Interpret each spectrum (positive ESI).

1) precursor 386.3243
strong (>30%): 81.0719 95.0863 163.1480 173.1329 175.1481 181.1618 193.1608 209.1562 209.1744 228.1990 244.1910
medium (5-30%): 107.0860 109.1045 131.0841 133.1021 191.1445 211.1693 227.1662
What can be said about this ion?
Low-mass fragments fit 173.1329 C13H17+, 133.1021 C10H13+, 107.0860 C8H11+, 95.0863 C7H11+. RT 200 s.

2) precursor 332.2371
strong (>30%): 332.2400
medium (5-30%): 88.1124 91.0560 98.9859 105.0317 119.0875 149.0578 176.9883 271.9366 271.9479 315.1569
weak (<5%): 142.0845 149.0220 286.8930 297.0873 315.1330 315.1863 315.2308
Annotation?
Low-mass fragments fit 88.1124 C5H14N+. RT 202 s.

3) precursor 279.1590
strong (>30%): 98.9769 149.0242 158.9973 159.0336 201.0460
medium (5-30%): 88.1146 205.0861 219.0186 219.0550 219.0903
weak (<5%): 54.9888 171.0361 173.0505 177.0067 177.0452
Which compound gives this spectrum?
Probably not a sample metabolite as such: calcium adduct ion, CaC10H27N2O4+. (p = 0.73). RT 204 s.

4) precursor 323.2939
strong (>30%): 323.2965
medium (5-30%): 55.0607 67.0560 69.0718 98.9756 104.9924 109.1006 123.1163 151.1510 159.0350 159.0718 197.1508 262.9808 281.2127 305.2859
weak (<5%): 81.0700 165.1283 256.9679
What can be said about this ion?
Tentative composition C21H39O2+. RT 207 s.

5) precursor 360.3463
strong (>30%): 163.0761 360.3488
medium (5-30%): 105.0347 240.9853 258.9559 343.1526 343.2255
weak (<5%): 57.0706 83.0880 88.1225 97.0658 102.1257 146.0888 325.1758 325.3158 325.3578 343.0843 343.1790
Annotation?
Ion formula C21H46NO3+; adduct and structure open. A better scan would help confirm this. RT 207 s.

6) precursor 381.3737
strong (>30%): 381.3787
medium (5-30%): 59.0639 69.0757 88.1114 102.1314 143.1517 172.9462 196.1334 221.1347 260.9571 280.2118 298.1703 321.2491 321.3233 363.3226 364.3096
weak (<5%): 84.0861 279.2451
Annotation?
Low-mass fragments fit 88.1114 C5H14N+. RT 207 s.

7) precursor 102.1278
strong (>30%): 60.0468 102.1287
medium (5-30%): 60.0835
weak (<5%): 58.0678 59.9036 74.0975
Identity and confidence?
Tentative composition C6H16N+. RT 209 s.

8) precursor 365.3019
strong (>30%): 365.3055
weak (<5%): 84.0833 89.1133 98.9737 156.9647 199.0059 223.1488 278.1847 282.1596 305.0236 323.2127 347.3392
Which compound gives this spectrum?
Tentative composition C21H42NaO3+. This ion alone may not settle the call. RT 210 s.

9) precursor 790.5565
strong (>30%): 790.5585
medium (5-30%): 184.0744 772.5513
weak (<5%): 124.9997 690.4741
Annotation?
Tentative composition C42H81NO10P+. Likely class: Glycerophospholipids. (p = 0.90). RT 211 s.
Peaks:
- 184.0744 C5H15NO4P+
- 772.5513 C42H79NO9P+ (H2O lost)
- 790.5585 C42H81NO10P+ (precursor)

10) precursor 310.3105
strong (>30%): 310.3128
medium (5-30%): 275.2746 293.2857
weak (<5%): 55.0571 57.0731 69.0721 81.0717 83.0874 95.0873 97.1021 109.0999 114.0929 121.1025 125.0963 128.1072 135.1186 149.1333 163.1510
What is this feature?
Tentatively the lipid FA 20:1 amide (C20H39NO, [M+H]+). (p = 0.55). RT 214 s.
Peaks:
- 97.1021 C7H13+
- 114.0929 C6H12NO+ (C14H28 lost)
- 121.1025 C9H13+ (C11H27NO lost)
- 125.0963 C8H13O+ (C12H27N lost)
- 128.1072 C7H14NO+ (C13H26 lost)
- 135.1186 C10H15+ (C10H25NO lost)
- 149.1333 C11H17+ (C9H23NO lost)
- 275.2746 C20H35+ (H2O + NH3 lost)
- 293.2857 C20H37O+ (NH3 lost)
- 310.3128 C20H40NO+ (precursor)

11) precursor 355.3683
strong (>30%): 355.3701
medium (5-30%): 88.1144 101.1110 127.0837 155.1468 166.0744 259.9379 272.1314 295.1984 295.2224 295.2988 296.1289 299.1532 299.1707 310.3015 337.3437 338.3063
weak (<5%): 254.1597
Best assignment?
Unassigned. RT 215 s.

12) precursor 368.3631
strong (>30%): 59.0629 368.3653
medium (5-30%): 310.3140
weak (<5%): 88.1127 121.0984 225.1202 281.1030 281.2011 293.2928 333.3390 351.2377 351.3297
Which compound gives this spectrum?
Tentative composition C22H46N3O+. This ion alone may not settle the call. RT 215 s.

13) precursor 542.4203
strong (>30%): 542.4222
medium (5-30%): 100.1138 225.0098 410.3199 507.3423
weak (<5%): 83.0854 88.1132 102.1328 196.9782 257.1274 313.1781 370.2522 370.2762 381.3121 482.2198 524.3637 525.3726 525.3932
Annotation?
Precursor loses NH3 to 525.3932. Low-mass fragments fit 88.1132 C5H14N+, 83.0854 C6H11+. RT 216 s.

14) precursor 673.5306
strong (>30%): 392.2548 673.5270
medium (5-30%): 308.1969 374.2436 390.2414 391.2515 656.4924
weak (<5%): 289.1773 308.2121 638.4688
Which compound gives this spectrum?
Candidate ion formulas, none certain: C37H74N2O6P+ (score 0.08, explains 96%). RT 218 s.

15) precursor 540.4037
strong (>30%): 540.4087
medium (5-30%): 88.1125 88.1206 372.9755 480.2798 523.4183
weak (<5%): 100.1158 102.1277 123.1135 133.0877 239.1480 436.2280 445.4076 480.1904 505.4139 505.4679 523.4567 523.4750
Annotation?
Low-mass fragments fit 102.1277 C6H16N+, 88.1125 C5H14N+. RT 221 s.

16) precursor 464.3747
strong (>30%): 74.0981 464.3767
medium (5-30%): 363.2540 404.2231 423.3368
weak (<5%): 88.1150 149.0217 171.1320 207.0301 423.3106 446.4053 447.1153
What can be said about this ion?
Tentative composition C28H50NO4+. A better scan would help confirm this. RT 223 s.

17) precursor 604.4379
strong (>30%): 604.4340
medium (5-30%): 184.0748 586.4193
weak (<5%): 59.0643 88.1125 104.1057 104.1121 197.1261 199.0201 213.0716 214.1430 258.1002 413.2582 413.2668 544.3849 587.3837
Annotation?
Tentative composition C32H63NO7P+. A better scan would help confirm this. RT 224 s.

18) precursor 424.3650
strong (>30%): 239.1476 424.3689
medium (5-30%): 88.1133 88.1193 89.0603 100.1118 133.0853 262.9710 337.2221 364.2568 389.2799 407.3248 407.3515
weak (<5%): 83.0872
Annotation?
Low-mass fragments fit 100.1118 C6H14N+, 89.0603 C4H9O2+, 88.1133 C5H14N+. RT 225 s.

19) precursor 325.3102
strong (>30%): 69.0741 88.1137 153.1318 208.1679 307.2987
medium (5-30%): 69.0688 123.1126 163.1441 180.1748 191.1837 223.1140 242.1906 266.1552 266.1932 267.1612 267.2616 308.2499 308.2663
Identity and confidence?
Tentative composition C21H41O2+. RT 227 s.

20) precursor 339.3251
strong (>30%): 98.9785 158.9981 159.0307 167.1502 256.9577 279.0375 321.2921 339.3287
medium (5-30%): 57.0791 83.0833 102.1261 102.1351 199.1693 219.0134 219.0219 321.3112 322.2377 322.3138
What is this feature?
Tentative composition C22H43O2+. Some main peaks are unassigned, so the spectrum may be mixed. RT 227 s.

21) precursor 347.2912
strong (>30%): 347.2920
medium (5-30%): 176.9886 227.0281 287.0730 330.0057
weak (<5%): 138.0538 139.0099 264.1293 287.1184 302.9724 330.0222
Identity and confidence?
Tentative composition C21H40NaO2+. This ion alone may not settle the call. RT 228 s.

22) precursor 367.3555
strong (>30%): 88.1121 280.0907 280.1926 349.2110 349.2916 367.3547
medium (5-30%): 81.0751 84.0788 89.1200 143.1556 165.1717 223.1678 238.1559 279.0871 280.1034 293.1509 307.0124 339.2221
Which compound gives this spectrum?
Low-mass fragments fit 143.1556 C8H19N2+, 88.1121 C5H14N+. RT 228 s.

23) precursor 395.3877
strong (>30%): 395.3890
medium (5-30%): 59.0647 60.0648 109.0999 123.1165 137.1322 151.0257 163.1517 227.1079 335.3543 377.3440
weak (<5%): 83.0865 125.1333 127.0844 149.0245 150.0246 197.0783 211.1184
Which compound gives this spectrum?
Tentative composition C26H51O2+. A better scan would help confirm this. RT 228 s.

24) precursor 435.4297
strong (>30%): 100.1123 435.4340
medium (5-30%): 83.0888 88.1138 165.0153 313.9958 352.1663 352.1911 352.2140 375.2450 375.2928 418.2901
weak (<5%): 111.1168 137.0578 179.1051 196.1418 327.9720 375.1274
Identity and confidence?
Tentative composition C28H55N2O+. A better scan would help confirm this. (p = 0.70). RT 231 s.
Peaks:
- 100.1123 C6H14N+
- 111.1168 C8H15+
- 435.4340 C28H55N2O+ (precursor)

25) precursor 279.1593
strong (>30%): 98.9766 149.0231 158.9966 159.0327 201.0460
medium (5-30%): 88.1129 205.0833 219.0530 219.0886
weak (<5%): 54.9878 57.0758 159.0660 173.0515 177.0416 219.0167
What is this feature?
Tentative composition C16H23O4+. May be an in-source fragment. Some main peaks are unassigned, so the spectrum may be mixed. RT 232 s.

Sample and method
Sample origin: Mus musculus
Genotype: db/m
Enos background: +/+
Material: plasma
Health: control
Study: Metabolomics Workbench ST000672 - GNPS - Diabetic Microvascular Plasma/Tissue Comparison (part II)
